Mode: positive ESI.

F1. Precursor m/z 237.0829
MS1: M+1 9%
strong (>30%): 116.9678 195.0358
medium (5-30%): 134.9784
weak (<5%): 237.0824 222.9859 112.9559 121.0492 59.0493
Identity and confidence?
Reads as calcium adduct ion (CaC8H21O3S+). RT 732 s.

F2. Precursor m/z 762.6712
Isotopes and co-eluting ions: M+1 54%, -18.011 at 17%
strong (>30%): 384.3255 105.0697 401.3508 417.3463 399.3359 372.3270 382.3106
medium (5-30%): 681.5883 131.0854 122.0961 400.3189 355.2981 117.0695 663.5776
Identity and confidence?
Small ions: 131.0854 C10H11+, 122.0961 C8H12N+, 117.0695 C9H9+, 105.0697 C8H9+. RT 737 s.

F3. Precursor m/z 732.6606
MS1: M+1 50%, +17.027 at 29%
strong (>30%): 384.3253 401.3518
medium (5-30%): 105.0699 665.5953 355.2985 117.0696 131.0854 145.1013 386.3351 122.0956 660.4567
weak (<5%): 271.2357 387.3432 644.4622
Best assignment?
Small ions: 145.1013 C11H13+, 131.0854 C10H11+, 122.0956 C8H12N+, 117.0696 C9H9+, 105.0699 C8H9+. RT 736 s.

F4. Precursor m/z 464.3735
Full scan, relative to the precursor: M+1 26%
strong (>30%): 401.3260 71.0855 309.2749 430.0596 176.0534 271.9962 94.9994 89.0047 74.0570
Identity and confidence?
Best ion formula, uncertain: C28H50NO4+. Some main peaks are unassigned, so the spectrum may be mixed. RT 738 s.

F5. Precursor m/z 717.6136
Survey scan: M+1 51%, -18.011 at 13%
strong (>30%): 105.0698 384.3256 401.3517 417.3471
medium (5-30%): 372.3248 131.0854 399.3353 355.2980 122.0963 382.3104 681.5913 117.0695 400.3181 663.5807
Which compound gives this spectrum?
Losses from the precursor: 2 H2O to 681.5913, 3 H2O to 663.5807. Small ions: 131.0854 C10H11+, 122.0963 C8H12N+, 117.0695 C9H9+, 105.0698 C8H9+. Candidate ion formulas, none certain: C44H81N2O5+, score 0.19. RT 734 s.

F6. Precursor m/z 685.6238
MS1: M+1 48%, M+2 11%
strong (>30%): 386.3407 [C26H44NO+] 384.3258 [C26H42NO+] 105.0698 [C8H9+]
medium (5-30%): 403.3669 [C26H47N2O+] 401.3528 [C26H45N2O+] 90.9946 440.9773 658.0476 456.2901 522.2477
Identity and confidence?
Ion C44H81N2O3+, likely [M+H]+ of C44H80N2O3; structure open. Class: Fatty Acyls. RT 735 s.
Chance of each structure for C44H80N2O3 [M+H]+: CCCCCCCCCCCCCCCCCC(=O)NCc1cccc(CNC(=O)CCCCCCCCCCC(O)CCCCCC)c1, p=0.30; not listed, p=0.70

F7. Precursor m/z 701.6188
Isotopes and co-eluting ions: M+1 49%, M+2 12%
strong (>30%): 384.3254 [C26H42NO+] 401.3519 [C26H45N2O+]
medium (5-30%): 105.0697 [C8H9+] 117.0697 [C9H9+] 131.0854 [C10H11+] 355.2985 [C25H39O+] 665.5969 [C44H77N2O2+] 145.1008 [C11H13+]
weak (<5%): 367.2980 [C26H39O+] 122.0964 201.1634 159.1176 187.1480 215.1797
Which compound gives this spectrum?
[M+H]+ of C44H80N2O4; a weak lead is CCCCCCC(O)CCCCCCCCCCC(=O)NCc1cccc(CNC(=O)CCCCCCCCCCC(O)CCCCCC)c1 or something close to it. Class: Fatty Acyls. RT 733 s.
Chance of each structure for C44H80N2O4 [M+H]+: CCCCCCC(O)CCCCCCCCCCC(=O)NCc1cccc(CNC(=O)CCCCCCCCCCC(O)CCCCCC)c1, p=0.54; not listed, p=0.46

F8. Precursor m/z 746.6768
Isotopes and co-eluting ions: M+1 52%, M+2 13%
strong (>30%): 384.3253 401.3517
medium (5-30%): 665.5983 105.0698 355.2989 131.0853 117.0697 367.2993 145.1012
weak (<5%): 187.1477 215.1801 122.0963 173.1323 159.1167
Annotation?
Small ions: 145.1012 C11H13+, 131.0853 C10H11+, 117.0697 C9H9+, 105.0698 C8H9+. Candidate ion formulas, none certain: C46H88N3O4+, score 0.17. RT 733 s.

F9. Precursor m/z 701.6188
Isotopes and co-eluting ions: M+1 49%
strong (>30%): 384.3254 [C26H42NO+] 401.3517 [C26H45N2O+]
medium (5-30%): 105.0697 [C8H9+] 131.0854 [C10H11+] 355.2988 [C25H39O+] 117.0697 [C9H9+] 665.5961 [C44H77N2O2+] 145.1012 [C11H13+]
weak (<5%): 367.3000 [C26H39O+] 122.0959 159.1166 187.1483 143.0853 173.1322
Which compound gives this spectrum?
[M+H]+ of C44H80N2O4; a weak lead is CCCCCCC(O)CCCCCCCCCCC(=O)NCc1cccc(CNC(=O)CCCCCCCCCCC(O)CCCCCC)c1 or something close to it. Class: Fatty Acyls. RT 740 s.
Chance of each structure for C44H80N2O4 [M+H]+: CCCCCCC(O)CCCCCCCCCCC(=O)NCc1cccc(CNC(=O)CCCCCCCCCCC(O)CCCCCC)c1, p=0.54; not listed, p=0.46

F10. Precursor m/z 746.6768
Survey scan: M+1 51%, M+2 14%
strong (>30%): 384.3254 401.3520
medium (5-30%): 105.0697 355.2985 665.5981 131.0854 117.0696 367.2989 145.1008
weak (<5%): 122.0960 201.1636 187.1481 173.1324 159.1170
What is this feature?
Small ions: 145.1008 C11H13+, 131.0854 C10H11+, 117.0696 C9H9+, 105.0697 C8H9+. Candidate ion formulas, none certain: C46H88N3O4+, score 0.17. RT 740 s.

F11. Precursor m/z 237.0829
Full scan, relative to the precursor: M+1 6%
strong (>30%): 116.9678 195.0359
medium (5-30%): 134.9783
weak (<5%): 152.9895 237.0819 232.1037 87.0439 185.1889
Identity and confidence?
Reads as calcium adduct ion (CaC8H21O3S+). RT 738 s.

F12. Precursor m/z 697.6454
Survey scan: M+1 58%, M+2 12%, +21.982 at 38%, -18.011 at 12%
strong (>30%): 381.3843 [C24H49N2O+] 100.1119 [C6H14N+] 643.6114 [C42H79N2O2+] 397.3782 [C24H49N2O2+]
medium (5-30%): 379.3676 [C24H47N2O+] 661.6186 117.1384 [C6H17N2+] 364.3567 [C24H46NO+] 91.9919 93.9178 152.8245 271.9706 124.8924 54.0330 [C3H4N+]
What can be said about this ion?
Ion C42H85N2O5+, likely [M+H]+ of C42H84N2O5; structure open. Class: Fatty Acyls. RT 738 s.
Chance of each structure for C42H84N2O5 [M+H]+: CCCCCCC(O)CCCCCCCCCCC(=O)NCCCCCCNC(=O)CCCCCCCCCCC(O)CCCCCCO (in silico), p=0.16; not listed, p=0.84

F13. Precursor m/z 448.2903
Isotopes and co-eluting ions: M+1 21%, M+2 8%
strong (>30%): 185.0814 [C9H13O4+] 129.0182 [C5H5O4+] 157.0133 [C6H5O5+] 91.9926 242.9416
medium (5-30%): 378.0566 91.1149
Identity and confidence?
Best ion formula, uncertain: C22H42NO8+. A better scan would help confirm this. RT 738 s.
Chance of each structure for C22H38O8 [M+NH4]+: 2-(2-hexadecanoyloxy-2-oxoethyl)-2-hydroxybutanedioic acid, CCCCCCCCCCCCCCCC(=O)OC(=O)CC(O)(CC(=O)O)C(=O)O, p=0.09; 2-(2-acetyloxy-2-oxoethyl)-2-tetradecoxybutanedioic acid, CCCCCCCCCCCCCCOC(CC(=O)O)(CC(=O)OC(C)=O)C(=O)O, p=0.04; 2-acetyloxy-2-(2-oxo-2-tetradecoxyethyl)butanedioic acid, CCCCCCCCCCCCCCOC(=O)CC(CC(=O)O)(OC(C)=O)C(=O)O, p=0.03; not listed, p=0.84

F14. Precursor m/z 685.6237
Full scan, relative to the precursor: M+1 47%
strong (>30%): 386.3409 [C26H44NO+] 105.0698 [C8H9+] 384.3221
medium (5-30%): 403.3698 [C26H47N2O+] 401.3503 [C26H45N2O+] 91.9914 117.0701 [C9H9+] 428.1108 384.0460 131.0858 [C10H11+] 64.0911
What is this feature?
Ion C44H81N2O3+, likely [M+H]+ of C44H80N2O3; structure open. Class: Fatty Acyls. RT 742 s.
Chance of each structure for C44H80N2O3 [M+H]+: CCCCCCCCCCCCCCCCCC(=O)NCc1cccc(CNC(=O)CCCCCCCCCCC(O)CCCCCC)c1, p=0.30; not listed, p=0.70

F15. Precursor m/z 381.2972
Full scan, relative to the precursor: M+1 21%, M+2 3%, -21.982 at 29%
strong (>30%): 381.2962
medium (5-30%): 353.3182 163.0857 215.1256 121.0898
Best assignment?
Ion formula C21H42NaO4+; adduct and structure open. Another ion of the same compound would help confirm this. RT 739 s.

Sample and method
Sample origin: Homo sapiens
Instrument: Thermo Q Exactive Orbitrap
Genotype: wild type
Material: lung cancer cells
Time: 24 hours
Strain: A549
Treatment: 13C3 serine tracer
Method: reversed phase C30, positive mode
Study: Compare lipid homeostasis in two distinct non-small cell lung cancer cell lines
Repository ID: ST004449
